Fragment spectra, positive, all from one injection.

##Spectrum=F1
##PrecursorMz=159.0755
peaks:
70.0647|100 [C4H8N+ loss of C2H3NO3]
98.0595|74 [C5H8NO+ loss of CH3NO2]
69.9612|61
108.9193|59
$$$$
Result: Likely formula C6H10N2O3 ([M+H]+, ion C6H11N2O3+). The spectrum may be mixed. Retention 3.3 min. Energy setting: 35.

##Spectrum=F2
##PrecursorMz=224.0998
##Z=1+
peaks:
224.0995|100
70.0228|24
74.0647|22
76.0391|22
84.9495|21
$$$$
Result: Ion formula probably C8H15N3NaO3+. This ion alone may not settle the call. Retention 3.3 min. Energy setting: 35.

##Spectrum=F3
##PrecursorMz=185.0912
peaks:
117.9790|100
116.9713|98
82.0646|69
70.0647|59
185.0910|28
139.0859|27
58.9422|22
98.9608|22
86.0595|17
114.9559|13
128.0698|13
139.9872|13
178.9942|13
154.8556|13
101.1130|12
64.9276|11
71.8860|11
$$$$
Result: Ion formula probably C8H13N2O3+. Much of the strong signal is not assigned to this ion. Retention 3.3 min. Energy setting: 35.

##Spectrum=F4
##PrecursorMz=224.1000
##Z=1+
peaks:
224.0996|100 [C8H15N3NaO3+ (precursor)]
118.8821|19
125.0707|18 [C6H9N2O+ loss of C2H6NNaO2]
108.0424|16 [C4H7NNaO+ loss of C4H8N2O2]
58.0686|15
74.0365|14
$$$$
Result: Ion formula probably C8H15N3NaO3+. This ion alone may not settle the call. Retention 3.3 min. Energy setting: 35.

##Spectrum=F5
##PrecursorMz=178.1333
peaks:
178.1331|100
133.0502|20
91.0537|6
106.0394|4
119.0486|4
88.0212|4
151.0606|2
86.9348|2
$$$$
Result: Ion formula probably C10H16N3+. A better scan would help confirm this. Retention 3.3 min. Energy setting: 35.

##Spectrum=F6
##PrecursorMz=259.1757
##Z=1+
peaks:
98.0595|100 [C5H8NO+ loss of C6H15N3O2]
169.0965|58 [C8H13N2O2+ loss of C3H10N2O]
126.0543|46 [C6H8NO2+ loss of C5H15N3O]
197.0914|24
196.1071|10 [C9H14N3O2+ loss of C2H9NO]
224.1361|9
57.9221|8
123.9405|8
70.0648|8 [C4H8N+ loss of C7H15N3O3]
132.9695|7
141.9914|7
$$$$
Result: Ion formula probably C11H23N4O3+. Class: Carboxylic acids and derivatives. Retention 3.3 min. Energy setting: 35.

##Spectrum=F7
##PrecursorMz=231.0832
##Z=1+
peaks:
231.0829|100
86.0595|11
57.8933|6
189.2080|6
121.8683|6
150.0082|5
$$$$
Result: The ion is C8H16NaO6+. This ion alone may not settle the call. Retention 3.4 min. Energy setting: 35.

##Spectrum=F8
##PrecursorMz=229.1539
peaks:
70.0647|100 [C4H8N+ loss of C7H13NO3]
84.0439|11 [C4H6NO+ loss of C7H15NO2]
152.1667|11
131.1637|10
219.2644|10
180.0696|9
146.8710|9
80.9454|9
135.9394|9
179.1733|9
$$$$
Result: Ion formula probably C11H21N2O3+. Retention 3.4 min. Energy setting: 35.
Structure candidates for C11H20N2O3 [M+H]+, most likely first: Pro-ile, CCC(C)C(NC(=O)C1CCCN1)C(=O)O (0.14); other (0.86)

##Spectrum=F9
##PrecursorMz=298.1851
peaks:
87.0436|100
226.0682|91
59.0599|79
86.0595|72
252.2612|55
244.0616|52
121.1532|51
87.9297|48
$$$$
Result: The ion is C12H28NO7+. A better scan would help confirm this. Retention 3.4 min. Energy setting: 35.

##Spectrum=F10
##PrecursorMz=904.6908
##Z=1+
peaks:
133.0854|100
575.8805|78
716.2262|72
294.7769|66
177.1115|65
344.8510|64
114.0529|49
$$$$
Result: Ion formula probably C46H98NO15+. A better scan would help confirm this. Much of the strong signal is not assigned to this ion. Retention 3.4 min. Energy setting: 35.

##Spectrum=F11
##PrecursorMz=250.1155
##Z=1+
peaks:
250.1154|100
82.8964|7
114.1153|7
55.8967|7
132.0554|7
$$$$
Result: The ion is C10H17N3NaO3+. This ion alone may not settle the call. Retention 3.4 min. Energy setting: 35.

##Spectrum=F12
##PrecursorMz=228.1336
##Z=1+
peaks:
70.0647|100 [C4H8N+ loss of C6H10N2O3]
115.0860|46 [C5H11N2O+ loss of C5H7NO2]
84.0439|5 [C4H6NO+ loss of C6H12N2O2]
$$$$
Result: [M+H]+ of C10H17N3O3; a weak lead is 1-[2-(propanoylamino)acetyl]pyrrolidine-2-carboxamide, CCC(=O)NCC(=O)N1CCCC1C(N)=O or something close to it. Retention 3.4 min. Energy setting: 35.
Structure candidates for C10H17N3O3 [M+H]+, most likely first: 1-[2-(propanoylamino)acetyl]pyrrolidine-2-carboxamide, CCC(=O)NCC(=O)N1CCCC1C(N)=O (0.51); other (0.49)

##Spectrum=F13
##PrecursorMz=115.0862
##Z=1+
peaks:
70.0647|100 [C4H8N+ loss of CH3NO]
115.0864|6 [C5H11N2O+ (precursor)]
$$$$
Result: Likely formula C5H10N2O ([M+H]+, ion C5H11N2O+). Class: Carboxylic acids and derivatives. A better scan would help confirm this. Retention 3.4 min. Energy setting: 35.
Structure candidates for C5H10N2O [M+H]+, most likely first: prolinamide, NC(=O)C1CCCN1 (0.10); 3-aminopiperidin-2-one, NC1CCCNC1=O (0.04); other (0.86)

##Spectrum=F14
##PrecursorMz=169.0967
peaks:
139.0858|100 [C7H11N2O+ loss of CH2O]
70.0649|54 [C4H8N+ loss of C4H5NO2]
98.0594|52 [C5H8NO+ loss of C3H5NO]
72.0460|44
120.0065|43
84.0506|43
115.8944|43
$$$$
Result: Ion formula probably C8H13N2O2+. Retention 3.4 min. Energy setting: 35.
Structure candidates for C8H12N2O2 [M+H]+, most likely first: Cyclo(-Ala-Pro), CC1N=C(O)C2CCCN2C1=O (0.20); other (0.80)

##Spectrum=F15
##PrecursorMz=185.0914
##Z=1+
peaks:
116.9713|100
82.0646|94 [C5H8N+ loss of C3H5NO3]
117.9791|73
185.0913|65 [C8H13N2O3+ (precursor)]
70.0647|45 [C4H8N+ loss of C4H5NO3]
86.0595|39 [C4H8NO+ loss of C4H5NO2]
139.0861|25 [C7H11N2O+ loss of CH2O2]
128.0701|23 [C6H10NO2+ loss of C2H3NO]
54.0335|18 [C3H4N+ loss of C5H9NO3]
98.0595|18 [C5H8NO+ loss of C3H5NO2]
139.9871|16
114.0543|16 [C5H8NO2+ loss of C3H5NO]
140.9948|14
125.0701|14 [C6H9N2O+ loss of C2H4O2]
72.0439|13 [C3H6NO+ loss of C5H7NO2]
150.0898|13
113.9690|12
91.9998|12 [C4N2O+•]
55.0540|11 [C4H7+ loss of C4H6N2O3]
52.9974|11
$$$$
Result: Ion formula probably C8H13N2O3+. Retention 3.4 min. Energy setting: 35.
Structure candidates for C8H12N2O3 [M+H]+, most likely first: 1-(2-cyanoethyl)-1-oxidopyrrolidin-1-ium-2-carboxylic acid, N#CCC[N+]1([O-])CCCC1C(=O)O (0.08); CN1CC(=O)N2CC(O)CC2C1=O (0.06); other (0.86)

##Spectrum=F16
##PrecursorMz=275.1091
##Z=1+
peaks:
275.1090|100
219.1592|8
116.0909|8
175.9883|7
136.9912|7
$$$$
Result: Ion formula probably C10H20NaO7+. A better scan would help confirm this. Retention 3.4 min. Energy setting: 35.

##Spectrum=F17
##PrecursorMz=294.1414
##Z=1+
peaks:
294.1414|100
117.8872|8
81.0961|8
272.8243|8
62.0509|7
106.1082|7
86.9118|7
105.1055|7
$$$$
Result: The ion is C12H21N3NaO4+. This ion alone may not settle the call. Retention 3.4 min. Energy setting: 35.

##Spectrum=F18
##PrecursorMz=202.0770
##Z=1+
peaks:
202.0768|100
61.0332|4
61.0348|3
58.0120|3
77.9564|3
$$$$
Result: Reads as inorganic or metal-containing ion. A better scan would help confirm this. Retention 3.4 min. Energy setting: 35.

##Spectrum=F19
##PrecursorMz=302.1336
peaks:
86.0596|100 [C4H8NO+]
203.1018|59 [C8H15N2O4+ loss of C4H5NO2]
128.0700|31 [C6H10NO2+ loss of C6H10N2O4]
144.0801|16 [C10H10N+ loss of C2H10N2O6]
59.0601|13 [C2H7N2+]
219.2691|11
91.9456|10
240.9410|10
126.1451|10
$$$$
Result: Likely formula C12H19N3O6 ([M+H]+, ion C12H20N3O6+). Class: Carboxylic acids and derivatives. Retention 3.4 min. Energy setting: 35.

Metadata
Organism or sample type: Homo sapiens
Mass spectrometer: Obitrap ID-X Tribrid
Clinical group: deceased body donor
Decomposition stage: Skeletonised
Time: 790 days post-mortem
Material: tibial bone
Method: HILIC, positive ESI, metabolomics
Project: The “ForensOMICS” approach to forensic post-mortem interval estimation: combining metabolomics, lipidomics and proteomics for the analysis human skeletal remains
